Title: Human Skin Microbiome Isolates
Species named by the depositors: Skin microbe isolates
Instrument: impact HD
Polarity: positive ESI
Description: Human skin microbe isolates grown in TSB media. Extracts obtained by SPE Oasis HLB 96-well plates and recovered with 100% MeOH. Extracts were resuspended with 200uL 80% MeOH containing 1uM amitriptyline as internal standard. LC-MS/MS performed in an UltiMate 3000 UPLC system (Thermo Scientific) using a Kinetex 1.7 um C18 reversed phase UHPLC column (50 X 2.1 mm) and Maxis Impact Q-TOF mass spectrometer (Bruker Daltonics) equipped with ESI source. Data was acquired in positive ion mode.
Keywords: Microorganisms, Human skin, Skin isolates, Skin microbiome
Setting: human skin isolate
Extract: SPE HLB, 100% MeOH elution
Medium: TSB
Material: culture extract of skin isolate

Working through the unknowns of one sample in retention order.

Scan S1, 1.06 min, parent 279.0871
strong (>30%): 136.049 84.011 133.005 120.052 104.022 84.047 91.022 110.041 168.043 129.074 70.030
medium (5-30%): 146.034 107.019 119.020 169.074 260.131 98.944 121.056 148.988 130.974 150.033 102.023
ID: Low-mass fragments fit 146.034 C7H4N3O+.

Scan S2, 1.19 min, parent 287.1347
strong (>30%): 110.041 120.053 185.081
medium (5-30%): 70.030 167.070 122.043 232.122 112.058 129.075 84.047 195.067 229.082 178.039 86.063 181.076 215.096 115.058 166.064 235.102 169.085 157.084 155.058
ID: Unassigned.

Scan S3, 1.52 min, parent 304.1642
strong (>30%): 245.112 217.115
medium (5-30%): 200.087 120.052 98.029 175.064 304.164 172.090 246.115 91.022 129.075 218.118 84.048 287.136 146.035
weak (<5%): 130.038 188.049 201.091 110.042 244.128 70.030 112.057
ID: Reads as magnesium adduct ion (MgC14H29O3Cl+). Estimated probability 0.91.

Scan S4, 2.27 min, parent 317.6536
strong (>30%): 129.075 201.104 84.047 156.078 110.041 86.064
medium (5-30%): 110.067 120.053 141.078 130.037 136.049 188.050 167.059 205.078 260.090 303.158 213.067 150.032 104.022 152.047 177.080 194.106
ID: No annotation.

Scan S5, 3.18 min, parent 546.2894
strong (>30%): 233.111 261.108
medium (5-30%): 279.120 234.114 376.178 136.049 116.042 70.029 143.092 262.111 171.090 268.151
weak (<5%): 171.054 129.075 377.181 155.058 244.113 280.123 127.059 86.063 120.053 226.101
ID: Low-mass fragments fit 143.092 C5H11N4O+, 70.029 C3H4NO+.

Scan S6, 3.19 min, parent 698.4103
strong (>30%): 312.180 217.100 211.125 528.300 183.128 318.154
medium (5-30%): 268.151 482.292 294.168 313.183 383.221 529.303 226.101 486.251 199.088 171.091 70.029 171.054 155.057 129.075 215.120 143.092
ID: Low-mass fragments fit 143.092 C5H11N4O+, 70.029 C3H4NO+.

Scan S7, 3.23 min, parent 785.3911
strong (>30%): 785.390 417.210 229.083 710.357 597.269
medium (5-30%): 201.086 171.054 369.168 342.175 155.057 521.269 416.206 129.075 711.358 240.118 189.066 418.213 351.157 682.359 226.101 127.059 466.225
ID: Mass differences fit C2H5NO2 to 710.357.

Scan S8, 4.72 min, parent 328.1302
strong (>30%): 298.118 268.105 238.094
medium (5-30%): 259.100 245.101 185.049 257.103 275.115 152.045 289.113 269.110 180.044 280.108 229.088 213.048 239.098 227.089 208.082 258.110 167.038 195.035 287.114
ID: Mass differences fit CH2O to 298.118. Low-mass fragments fit 152.045 C6H6N3O2+.

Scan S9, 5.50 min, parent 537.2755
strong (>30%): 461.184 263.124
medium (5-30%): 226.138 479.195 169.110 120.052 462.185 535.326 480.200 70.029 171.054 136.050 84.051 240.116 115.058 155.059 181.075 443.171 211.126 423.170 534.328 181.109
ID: Low-mass fragments fit 136.050 C6H6N3O+, 70.029 C3H4NO+.

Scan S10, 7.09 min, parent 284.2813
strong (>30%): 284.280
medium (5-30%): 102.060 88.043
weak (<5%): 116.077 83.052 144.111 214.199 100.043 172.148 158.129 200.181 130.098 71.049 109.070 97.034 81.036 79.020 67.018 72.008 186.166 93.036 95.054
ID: Low-mass fragments fit 72.008 C2H2NO2+, 67.018 C4H3O+.

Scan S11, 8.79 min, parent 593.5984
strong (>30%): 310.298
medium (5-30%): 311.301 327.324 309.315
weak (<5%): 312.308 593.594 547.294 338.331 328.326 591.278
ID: Tentative composition C38H77N2O2+. Another ion of the same compound would help confirm this. Estimated probability 0.80.
Peak formulas, by exact mass: 309.315 = C21H41O+; 593.594 = C38H77N2O2+ precursor

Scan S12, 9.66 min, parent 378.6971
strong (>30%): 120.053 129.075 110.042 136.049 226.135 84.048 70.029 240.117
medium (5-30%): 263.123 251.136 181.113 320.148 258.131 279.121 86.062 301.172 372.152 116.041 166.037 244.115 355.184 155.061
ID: Low-mass fragments fit 70.029 C3H4NO+.
